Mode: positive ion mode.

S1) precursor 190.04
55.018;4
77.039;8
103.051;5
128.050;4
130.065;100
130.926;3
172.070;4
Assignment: Likely inorganic or metal-containing ion. This scan alone may not settle the call. Confidence 0.78. tR 8.7 min.

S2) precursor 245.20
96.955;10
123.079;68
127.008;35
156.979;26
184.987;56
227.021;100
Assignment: Likely inorganic or metal-containing ion. This scan alone may not settle the call. Confidence 0.78. tR 8.7 min.

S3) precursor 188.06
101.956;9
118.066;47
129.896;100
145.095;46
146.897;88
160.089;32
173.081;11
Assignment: Likely inorganic or metal-containing ion. This scan alone may not settle the call. Confidence 0.78. tR 8.7 min.

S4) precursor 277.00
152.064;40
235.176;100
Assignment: Likely inorganic or metal-containing ion. This scan alone may not settle the call. Confidence 0.78. tR 8.7 min.

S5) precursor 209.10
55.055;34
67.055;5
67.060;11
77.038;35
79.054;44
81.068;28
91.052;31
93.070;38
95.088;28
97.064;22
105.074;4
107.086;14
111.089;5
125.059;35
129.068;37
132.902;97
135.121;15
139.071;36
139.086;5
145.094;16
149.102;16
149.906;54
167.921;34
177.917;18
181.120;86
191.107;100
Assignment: Likely inorganic or metal-containing ion. This scan alone may not settle the call. Confidence 0.78. tR 8.7 min.

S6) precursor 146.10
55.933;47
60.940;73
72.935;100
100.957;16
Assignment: Likely inorganic or metal-containing ion. This scan alone may not settle the call. Confidence 0.78. tR 8.7 min.

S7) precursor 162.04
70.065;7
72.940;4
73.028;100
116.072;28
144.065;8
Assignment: No annotation. tR 8.7 min.

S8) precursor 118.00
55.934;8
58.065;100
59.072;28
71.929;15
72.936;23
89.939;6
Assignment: Likely inorganic or metal-containing ion. This scan alone may not settle the call. Confidence 0.78. tR 8.7 min.

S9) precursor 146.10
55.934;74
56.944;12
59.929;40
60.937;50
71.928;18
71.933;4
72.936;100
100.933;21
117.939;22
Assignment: Likely inorganic or metal-containing ion. Confidence 0.80. tR 8.7 min.

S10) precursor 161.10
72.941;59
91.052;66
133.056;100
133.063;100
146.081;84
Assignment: Likely inorganic or metal-containing ion. This scan alone may not settle the call. Confidence 0.78. tR 8.7 min.

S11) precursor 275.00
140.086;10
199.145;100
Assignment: Likely inorganic or metal-containing ion. This scan alone may not settle the call. Confidence 0.78. tR 8.7 min.

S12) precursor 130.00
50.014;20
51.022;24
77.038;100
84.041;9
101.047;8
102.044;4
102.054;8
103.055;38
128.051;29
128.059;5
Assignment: Likely inorganic or metal-containing ion. This scan alone may not settle the call. Confidence 0.78. tR 8.7 min.

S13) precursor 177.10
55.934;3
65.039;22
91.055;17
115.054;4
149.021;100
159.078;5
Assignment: Likely inorganic or metal-containing ion. This scan alone may not settle the call. Confidence 0.78. tR 8.7 min.

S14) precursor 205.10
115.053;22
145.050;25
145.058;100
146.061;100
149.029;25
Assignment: Likely inorganic or metal-containing ion. This scan alone may not settle the call. Confidence 0.78. tR 8.7 min.

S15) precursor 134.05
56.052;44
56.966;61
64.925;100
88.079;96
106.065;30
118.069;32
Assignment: Likely inorganic or metal-containing ion. This scan alone may not settle the call. Confidence 0.78. tR 8.7 min.

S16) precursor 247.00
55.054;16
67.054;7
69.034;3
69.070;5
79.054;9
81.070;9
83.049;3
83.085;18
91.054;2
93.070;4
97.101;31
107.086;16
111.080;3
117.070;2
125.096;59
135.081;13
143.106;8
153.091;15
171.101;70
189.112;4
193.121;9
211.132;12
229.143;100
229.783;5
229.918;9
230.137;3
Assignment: Likely inorganic or metal-containing ion. This scan alone may not settle the call. Confidence 0.78. tR 8.7 min.

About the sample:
Source: Mus musculus
Acquired on: ABI Sciex 5600 TripleTOF
Study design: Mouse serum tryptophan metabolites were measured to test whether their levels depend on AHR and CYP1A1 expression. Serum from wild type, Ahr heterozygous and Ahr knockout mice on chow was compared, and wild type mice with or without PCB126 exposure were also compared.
Treatment: none (chow diet)
Material: serum
Genotype: Ahr knockout (Ahr-/-)
Sample: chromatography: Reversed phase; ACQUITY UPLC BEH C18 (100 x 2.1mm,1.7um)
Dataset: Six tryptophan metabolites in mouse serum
